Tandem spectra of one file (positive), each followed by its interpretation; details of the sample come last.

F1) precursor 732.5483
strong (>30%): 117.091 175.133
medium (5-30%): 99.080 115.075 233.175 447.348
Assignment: [M+NH4]+ of C36H74O13, probably PPG (12), CC(O)COC(C)COC(C)COC(C)COC(C)COC(C)COC(C)COC(C)COC(C)COC(C)COC(C)COC(C)CO. Likely class: Organooxygen compounds. Retention time: 296 s.
Candidates for C36H74O13 [M+NH4]+, with the chance of each: PPG (12), CC(O)COC(C)COC(C)COC(C)COC(C)COC(C)COC(C)COC(C)COC(C)COC(C)COC(C)COC(C)CO, p=89% | something else, p=11%
Peaks: 99.080 C6H11O+ | 115.075 C6H11O2+ | 117.091 C6H13O2+ | 175.133 C9H19O3+ | 233.175 C12H25O4+

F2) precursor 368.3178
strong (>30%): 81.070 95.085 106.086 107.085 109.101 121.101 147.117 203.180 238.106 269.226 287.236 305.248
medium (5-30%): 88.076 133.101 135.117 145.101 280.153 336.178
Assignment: Best ion formula, uncertain: C22H42NO3+. This scan alone may not settle the call. Retention time: 297 s.
Peaks: 81.070 C6H9+ | 88.076 C4H10NO+ | 95.085 C7H11+ | 106.086 C4H12NO2+ | 107.085 C8H11+ | 109.101 C8H13+ | 121.101 C9H13+ | 133.101 C10H13+ | 135.117 C10H15+ | 145.101 C11H13+ | 147.117 C11H15+ | 269.226 C20H29+ loss of C2H13NO3 | 287.236 C20H31O+ loss of C2H11NO2 | 305.248 C20H33O2+ loss of C2H9NO

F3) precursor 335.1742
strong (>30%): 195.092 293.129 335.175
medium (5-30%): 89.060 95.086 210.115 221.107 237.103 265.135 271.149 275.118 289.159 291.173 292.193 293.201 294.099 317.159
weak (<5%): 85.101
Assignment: Neutral losses: C3H6 to 293.129. Low-mass fragments fit 95.086 C7H11+, 89.060 C4H9O2+, 85.101 C6H13+. Retention time: 302 s.

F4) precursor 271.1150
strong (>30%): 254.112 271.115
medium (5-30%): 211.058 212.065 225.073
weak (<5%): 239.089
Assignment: Neutral losses: C2H6O to 225.073. Candidate ion formulas, none certain: C17H19OS+ (93% of fragment height). Assuming C17H19OS+: assigned ions: 239.089 C16H15S+, 225.073 C15H13S+, 211.058 C14H11S+. Retention time: 305 s.

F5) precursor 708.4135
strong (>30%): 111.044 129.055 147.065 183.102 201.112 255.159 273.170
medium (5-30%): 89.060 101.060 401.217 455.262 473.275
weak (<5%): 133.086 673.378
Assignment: Likely formula C34H58O14 ([M+NH4]+, ion C34H62NO14+). Retention time: 297 s.
Peaks: 89.060 C4H9O2+ | 101.060 C5H9O2+ | 111.044 C6H7O2+ | 129.055 C6H9O3+ | 133.086 C6H13O3+ | 147.065 C6H11O4+ | 183.102 C10H15O3+ | 201.112 C10H17O4+ | 255.159 C14H23O4+ | 273.170 C14H25O5+ | 401.217 C20H33O8+ | 455.262 C24H39O8+ | 473.275 C24H41O9+ | 673.378 C34H57O13+ loss of H2O + NH3

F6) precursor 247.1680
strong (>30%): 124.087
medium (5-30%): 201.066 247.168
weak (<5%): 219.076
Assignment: Best ion formula, uncertain: C12H19N6+. Retention time: 298 s.
Peaks: 124.087 C6H10N3+ loss of C6H9N3 | 247.168 C12H19N6+ (precursor)

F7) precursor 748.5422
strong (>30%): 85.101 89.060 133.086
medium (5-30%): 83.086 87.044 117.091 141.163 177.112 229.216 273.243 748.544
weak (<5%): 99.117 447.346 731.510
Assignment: [M+NH4]+ of C36H74O14; a weak lead is CCCCCCCCCCOCCOCCOCCOCCOCCOCCOCCOCCOCCOCCOCCOCCOCCO or something close to it. Retention time: 304 s.
Candidates for C36H74O14 [M+NH4]+, with the chance of each: CCCCCCCCCCOCCOCCOCCOCCOCCOCCOCCOCCOCCOCCOCCOCCOCCO, p=58% | something else, p=42%
Peaks: 83.086 C6H11+ | 85.101 C6H13+ | 87.044 C4H7O2+ | 89.060 C4H9O2+ | 99.117 C7H15+ | 117.091 C6H13O2+ | 133.086 C6H13O3+ | 141.163 C10H21+ | 177.112 C8H17O4+ | 229.216 C14H29O2+ | 273.243 C16H33O3+ | 748.544 C36H78NO14+ (precursor)

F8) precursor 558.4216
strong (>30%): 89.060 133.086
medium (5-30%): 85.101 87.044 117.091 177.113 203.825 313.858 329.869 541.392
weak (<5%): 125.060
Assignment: Tentatively CCCCCCCCCOCCOCCOCCOCCOCCOCCOCCOCCOCCO (C27H56O10, [M+NH4]+). Likely class: Organooxygen compounds. Retention time: 302 s.
Candidates for C27H56O10 [M+NH4]+, with the chance of each: CCCCCCCCCOCCOCCOCCOCCOCCOCCOCCOCCOCCO, p=68% | something else, p=32%
Peaks: 85.101 C6H13+ | 87.044 C4H7O2+ | 89.060 C4H9O2+ | 117.091 C6H13O2+ | 125.060 C7H9O2+ | 133.086 C6H13O3+ | 177.113 C8H17O4+ | 541.392 C27H57O10+ loss of NH3

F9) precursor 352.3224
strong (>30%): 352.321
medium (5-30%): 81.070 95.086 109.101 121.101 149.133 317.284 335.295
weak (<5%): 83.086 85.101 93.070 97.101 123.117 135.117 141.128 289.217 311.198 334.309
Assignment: Likely formula C22H38O2 ([M+NH4]+, ion C22H42NO2+). Retention time: 299 s.
Peaks: 81.070 C6H9+ | 83.086 C6H11+ | 85.101 C6H13+ | 93.070 C7H9+ | 95.086 C7H11+ | 97.101 C7H13+ | 109.101 C8H13+ | 121.101 C9H13+ | 123.117 C9H15+ | 135.117 C10H15+ | 141.128 C9H17O+ | 149.133 C11H17+ | 317.284 C22H37O+ loss of H2O + NH3 | 334.309 C22H40NO+ loss of H2O | 335.295 C22H39O2+ loss of NH3 | 352.321 C22H42NO2+ (precursor)

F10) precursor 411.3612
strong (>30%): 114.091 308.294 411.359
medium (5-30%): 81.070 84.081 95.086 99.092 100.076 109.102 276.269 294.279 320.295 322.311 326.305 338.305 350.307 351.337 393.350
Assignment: Likely formula C24H46N2O3 ([M+H]+, ion C24H47N2O3+). Retention time: 302 s.
Peaks: 81.070 C6H9+ | 84.081 C5H10N+ | 95.086 C7H11+ | 99.092 C5H11N2+ | 100.076 C5H10NO+ | 109.102 C8H13+ | 114.091 C6H12NO+ | 276.269 C19H34N+ loss of C5H13NO3 | 294.279 C19H36NO+ loss of C5H11NO2 | 308.294 C20H38NO+ loss of C4H9NO2 | 320.295 C21H38NO+ loss of C3H9NO2 | 322.311 C21H40NO+ loss of C3H7NO2 | 326.305 C20H40NO2+ loss of C4H7NO | 338.305 C21H40NO2+ loss of C3H7NO | 350.307 C22H40NO2+ loss of C2H7NO | 351.337 C22H43N2O+ loss of C2H4O2 | 393.350 C24H45N2O2+ loss of H2O | 411.359 C24H47N2O3+ (precursor)

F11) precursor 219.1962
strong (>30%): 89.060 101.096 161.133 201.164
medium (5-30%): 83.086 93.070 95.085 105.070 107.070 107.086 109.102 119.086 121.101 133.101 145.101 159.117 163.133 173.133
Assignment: [M+H]+ of C12H26O3; a weak lead is 1-[2-(2-butoxyethoxy)ethoxy]butane, CCCCOCCOCCOCCCC or something close to it. Likely class: Organooxygen compounds. Retention time: 299 s.
Peaks: 83.086 C6H11+ loss of C6H16O3 | 93.070 C7H9+ loss of C5H18O3 | 95.085 C7H11+ loss of C5H16O3 | 101.096 C6H13O+ loss of C6H14O2 | 107.070 C4H11O3+ loss of C8H16 | 107.086 C8H11+ loss of C4H16O3 | 109.102 C8H13+ loss of C4H14O3 | 121.101 C9H13+ loss of C3H14O3 | 163.133 C8H19O3+ loss of C4H8

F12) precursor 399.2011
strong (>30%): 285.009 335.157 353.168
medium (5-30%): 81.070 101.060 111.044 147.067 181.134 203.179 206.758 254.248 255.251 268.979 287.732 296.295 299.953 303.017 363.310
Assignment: Low-mass fragments fit 101.060 C5H9O2+, 81.070 C6H9+. Retention time: 300 s.

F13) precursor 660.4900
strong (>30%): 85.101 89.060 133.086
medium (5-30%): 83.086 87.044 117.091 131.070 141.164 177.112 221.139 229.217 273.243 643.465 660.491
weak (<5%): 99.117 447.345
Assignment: [M+NH4]+ of C32H66O12; a weak lead is CCCCCCCCCCOCCOCCOCCOCCOCCOCCOCCOCCOCCOCCOCCO or something close to it. Likely class: Organooxygen compounds. Retention time: 305 s.
Candidates for C32H66O12 [M+NH4]+, with the chance of each: CCCCCCCCCCOCCOCCOCCOCCOCCOCCOCCOCCOCCOCCOCCO, p=59% | something else, p=41%
Peaks: 83.086 C6H11+ | 85.101 C6H13+ | 87.044 C4H7O2+ | 89.060 C4H9O2+ | 99.117 C7H15+ | 117.091 C6H13O2+ | 131.070 C6H11O3+ | 133.086 C6H13O3+ | 141.164 C10H21+ | 177.112 C8H17O4+ | 221.139 C10H21O5+ | 229.217 C14H29O2+ | 273.243 C16H33O3+ | 643.465 C32H67O12+ loss of NH3 | 660.491 C32H70NO12+ (precursor)

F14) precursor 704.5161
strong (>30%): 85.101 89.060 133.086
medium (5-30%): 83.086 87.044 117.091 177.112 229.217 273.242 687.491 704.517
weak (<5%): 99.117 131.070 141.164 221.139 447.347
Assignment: [M+NH4]+ of C34H70O13; a weak lead is CCCCCCCCCCOCCOCCOCCOCCOCCOCCOCCOCCOCCOCCOCCOCCO or something close to it. Likely class: Organooxygen compounds. Retention time: 304 s.
Candidates for C34H70O13 [M+NH4]+, with the chance of each: CCCCCCCCCCOCCOCCOCCOCCOCCOCCOCCOCCOCCOCCOCCOCCO, p=54% | something else, p=46%
Peaks: 83.086 C6H11+ | 85.101 C6H13+ | 87.044 C4H7O2+ | 89.060 C4H9O2+ | 99.117 C7H15+ | 117.091 C6H13O2+ | 131.070 C6H11O3+ | 133.086 C6H13O3+ | 141.164 C10H21+ | 177.112 C8H17O4+ | 221.139 C10H21O5+ | 229.217 C14H29O2+ | 273.242 C16H33O3+ | 687.491 C34H71O13+ loss of NH3 | 704.517 C34H74NO13+ (precursor)

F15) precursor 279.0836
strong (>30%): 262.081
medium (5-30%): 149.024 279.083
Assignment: Likely formula C12H16O6 ([M+Na]+, ion C12H16NaO6+). Retention time: 300 s.
Peaks: 149.024 C8H5O3+ loss of C4H11NaO3 | 262.081 C12H15NaO5+• | 279.083 C12H16NaO6+ (precursor)

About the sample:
Source: Amycolatopsis
MS platform: Q-Exactive
Preparation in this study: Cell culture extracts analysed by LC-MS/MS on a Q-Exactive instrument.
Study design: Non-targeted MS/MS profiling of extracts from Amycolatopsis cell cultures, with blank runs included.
Material: cell culture extract
Method: Q-Exactive LC-MS/MS
Dataset: Amycolatopsis Extracts
